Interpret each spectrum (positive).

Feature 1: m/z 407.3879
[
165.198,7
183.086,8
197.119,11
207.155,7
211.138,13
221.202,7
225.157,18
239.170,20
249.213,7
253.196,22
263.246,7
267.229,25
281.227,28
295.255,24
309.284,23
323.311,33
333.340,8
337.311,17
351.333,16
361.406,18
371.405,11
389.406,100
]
Composition C27H51O2+; not identified further. This scan alone may not settle the call. Much of the strong signal is not assigned to this ion. Retention 49.8 min.

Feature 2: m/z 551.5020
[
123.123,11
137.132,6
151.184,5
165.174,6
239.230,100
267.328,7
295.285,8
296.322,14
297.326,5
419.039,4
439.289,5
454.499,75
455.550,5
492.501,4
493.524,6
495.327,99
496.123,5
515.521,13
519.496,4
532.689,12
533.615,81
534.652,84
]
Composition C35H67O4+; not identified further. This scan alone may not settle the call. Retention 50.1 min.

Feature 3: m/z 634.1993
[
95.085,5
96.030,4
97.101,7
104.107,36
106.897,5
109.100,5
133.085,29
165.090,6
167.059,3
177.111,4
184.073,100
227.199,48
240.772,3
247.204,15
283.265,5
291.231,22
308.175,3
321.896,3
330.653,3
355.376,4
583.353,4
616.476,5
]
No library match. No confident formula. Fragments with one fitting formula: 109.100 C8H13+, 104.107 C5H14NO+, 97.101 C7H13+. Retention 50.1 min.

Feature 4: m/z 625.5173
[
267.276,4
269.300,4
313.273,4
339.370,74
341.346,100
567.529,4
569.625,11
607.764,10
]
Tentative composition C41H69O4+. This scan alone may not settle the call. Much of the strong signal is not assigned to this ion. Retention 50.1 min.

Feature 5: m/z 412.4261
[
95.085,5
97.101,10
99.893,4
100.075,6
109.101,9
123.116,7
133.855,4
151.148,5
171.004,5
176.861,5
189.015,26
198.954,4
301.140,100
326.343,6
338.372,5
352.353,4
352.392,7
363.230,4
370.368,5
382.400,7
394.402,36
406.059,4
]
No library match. No confident formula. Fragments with one fitting formula: 151.148 C11H19+, 123.116 C9H15+, 109.101 C8H13+, 97.101 C7H13+, 95.085 C7H11+. Retention 50.1 min.

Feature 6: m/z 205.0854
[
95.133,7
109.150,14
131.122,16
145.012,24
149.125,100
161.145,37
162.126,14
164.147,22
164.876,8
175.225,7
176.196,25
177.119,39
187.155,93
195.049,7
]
Composition C12H13O3+; not identified further. This scan alone may not settle the call. Much of the strong signal is not assigned to this ion. Retention 50.5 min.

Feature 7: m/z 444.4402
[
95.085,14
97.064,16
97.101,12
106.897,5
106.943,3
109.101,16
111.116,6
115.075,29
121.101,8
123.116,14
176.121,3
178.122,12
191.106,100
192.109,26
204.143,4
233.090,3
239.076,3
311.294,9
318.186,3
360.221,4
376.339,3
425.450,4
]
Tentative composition C27H58NO3+. This scan alone may not settle the call. Retention 50.7 min.

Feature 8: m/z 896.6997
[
227.200,94 <C14H27O2+>
255.231,82 <C16H31O2+>
283.262,100 <C18H35O2+>
]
Tentatively CCCCCCCCCCCCCCCC(=O)OCCOCCOCCOCCOCCOCCOCCOCCOCCOCCOC(=O)CCCCCCCCCCC or a related isomer (C48H94O13, [M+NH4]+). Retention 51.1 min.
Chance of each structure for C48H94O13 [M+NH4]+: CCCCCCCCCCCCCCCC(=O)OCCOCCOCCOCCOCCOCCOCCOCCOCCOCCOC(=O)CCCCCCCCCCC (62%); none of these (38%)

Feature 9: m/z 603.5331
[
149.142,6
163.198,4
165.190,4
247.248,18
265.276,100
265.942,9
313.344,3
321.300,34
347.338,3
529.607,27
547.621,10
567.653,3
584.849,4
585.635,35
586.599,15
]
Tentative composition C39H71O4+. This scan alone may not settle the call. Retention 51.1 min.

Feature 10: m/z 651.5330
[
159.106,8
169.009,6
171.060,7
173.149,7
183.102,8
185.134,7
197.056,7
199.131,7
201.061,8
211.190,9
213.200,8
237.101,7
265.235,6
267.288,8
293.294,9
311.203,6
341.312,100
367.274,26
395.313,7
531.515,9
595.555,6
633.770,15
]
Composition C43H71O4+; not identified further. This scan alone may not settle the call. Much of the strong signal is not assigned to this ion. Retention 51.4 min.

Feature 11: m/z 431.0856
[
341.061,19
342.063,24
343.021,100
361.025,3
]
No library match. Ranked ion formulas (unconfirmed): C15H19N4O9S+ (score 0.17, explains 84%). Retention 51.5 min.

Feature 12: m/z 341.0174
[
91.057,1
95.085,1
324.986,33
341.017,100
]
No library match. Ranked ion formulas (unconfirmed): C14H14ClN2O2S2+ (score 0.35, explains 79%). Retention 51.7 min.

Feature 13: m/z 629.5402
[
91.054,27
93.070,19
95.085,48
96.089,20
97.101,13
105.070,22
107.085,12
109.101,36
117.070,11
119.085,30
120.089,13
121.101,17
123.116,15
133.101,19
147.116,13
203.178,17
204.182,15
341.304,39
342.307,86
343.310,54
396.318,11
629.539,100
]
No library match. No confident formula. Fragments with one fitting formula: 147.116 C11H15+, 133.101 C10H13+, 123.116 C9H15+, 121.101 C9H13+, 119.085 C9H11+, 117.070 C9H9+, 109.101 C8H13+, 107.085 C8H11+, 105.070 C8H9+, 97.101 C7H13+, 95.085 C7H11+, 93.070 C7H9+, 91.054 C7H7+. Retention 51.8 min.

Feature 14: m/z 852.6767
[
184.073,5
227.200,97 <C14H27O2+>
255.231,36 <C16H31O2+>
283.262,100 <C18H35O2+>
368.351,9 <C23H46NO2+>
369.354,7
652.531,4
]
Tentative composition C46H94NO12+. Retention 52.1 min.
Chance of each structure for C46H90O12 [M+NH4]+: CCCCCCCCCCCCCCCC(=O)OCCOCCOCCOCCOCCOCCOCCOCCOCCOC(=O)CCCCCCCCCCC (45%); none of these (55%)

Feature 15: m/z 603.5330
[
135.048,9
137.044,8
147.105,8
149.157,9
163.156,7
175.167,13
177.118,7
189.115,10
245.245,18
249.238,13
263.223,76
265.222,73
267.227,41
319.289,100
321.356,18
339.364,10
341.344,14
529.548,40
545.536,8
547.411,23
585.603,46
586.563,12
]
Tentative composition C39H71O4+. Retention 52.2 min.

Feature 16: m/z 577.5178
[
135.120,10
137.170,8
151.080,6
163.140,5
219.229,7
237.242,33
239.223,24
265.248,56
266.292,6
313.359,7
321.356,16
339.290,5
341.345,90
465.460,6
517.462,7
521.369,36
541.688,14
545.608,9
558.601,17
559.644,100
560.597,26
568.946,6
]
Tentative composition C37H69O4+. Retention 52.7 min.

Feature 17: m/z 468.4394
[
123.117,4
311.294,21 <C20H39O2+ loss of C9H19NO>
328.320,21 <C20H42NO2+ loss of C9H16O>
368.351,90 <C23H46NO2+ loss of C6H12O>
412.377,4 <C25H50NO3+ loss of C4H8>
468.439,100 <precursor>
]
Tentatively CCCCCCCCCCCCCCCCCC(=O)OCCN1C(C)(C)CC(O)CC1(C)C or a related isomer (C29H57NO3, [M+H]+). Retention 52.7 min.
Chance of each structure for C29H57NO3 [M+H]+: CCCCCCCCCCCCCCCCCC(=O)OCCN1C(C)(C)CC(O)CC1(C)C (40%); none of these (60%)

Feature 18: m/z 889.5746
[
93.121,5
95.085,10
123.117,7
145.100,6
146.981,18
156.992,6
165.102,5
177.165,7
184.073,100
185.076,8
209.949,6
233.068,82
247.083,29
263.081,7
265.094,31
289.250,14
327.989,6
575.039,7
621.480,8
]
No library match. No confident formula. Fragments with one fitting formula: 123.117 C9H15+, 95.085 C7H11+. Retention 53.1 min.

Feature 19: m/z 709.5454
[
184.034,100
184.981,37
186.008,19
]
Tentative composition C37H78N2O8P+. This scan alone may not settle the call. Retention 53.1 min.

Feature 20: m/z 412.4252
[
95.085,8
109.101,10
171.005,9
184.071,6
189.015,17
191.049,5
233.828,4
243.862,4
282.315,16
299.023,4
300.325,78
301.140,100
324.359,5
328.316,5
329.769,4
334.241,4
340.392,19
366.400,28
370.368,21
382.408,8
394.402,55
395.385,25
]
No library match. No confident formula. Fragments with one fitting formula: 109.101 C8H13+, 95.085 C7H11+. Retention 53.2 min.

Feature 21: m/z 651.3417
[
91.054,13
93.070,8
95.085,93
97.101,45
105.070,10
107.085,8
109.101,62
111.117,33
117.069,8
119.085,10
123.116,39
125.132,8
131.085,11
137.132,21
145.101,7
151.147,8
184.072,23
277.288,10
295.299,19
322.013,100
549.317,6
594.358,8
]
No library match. No confident formula. Fragments with one fitting formula: 145.101 C11H13+, 137.132 C10H17+, 131.085 C10H11+, 125.132 C9H17+, 123.116 C9H15+, 119.085 C9H11+, 117.069 C9H9+, 111.117 C8H15+, 109.101 C8H13+, 107.085 C8H11+, 105.070 C8H9+, 97.101 C7H13+, 95.085 C7H11+, 93.070 C7H9+, 91.054 C7H7+. Retention 53.2 min.

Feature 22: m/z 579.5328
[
95.085,100 <C7H11+>
97.101,33 <C7H13+>
109.101,65 <C8H13+>
111.117,14 <C8H15+>
121.101,4
123.116,34 <C9H15+>
137.132,12 <C10H17+>
151.148,4
239.236,7 <C16H31O+>
267.267,6 <C18H35O+>
579.532,18 <precursor>
]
Tentative composition C37H71O4+. Retention 53.7 min.

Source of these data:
Organism or sample type: Homo sapiens
Mass spectrometer: LTQ Orbitrap Velos
Study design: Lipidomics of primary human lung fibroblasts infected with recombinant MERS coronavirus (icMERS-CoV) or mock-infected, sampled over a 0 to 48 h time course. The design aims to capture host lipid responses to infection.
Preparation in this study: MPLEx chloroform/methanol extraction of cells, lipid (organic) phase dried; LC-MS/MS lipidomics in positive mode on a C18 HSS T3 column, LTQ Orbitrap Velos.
Material: primary lung fibroblasts
Time: 12 h
Method: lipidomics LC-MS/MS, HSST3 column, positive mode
Treatment: mock infection (control)
Data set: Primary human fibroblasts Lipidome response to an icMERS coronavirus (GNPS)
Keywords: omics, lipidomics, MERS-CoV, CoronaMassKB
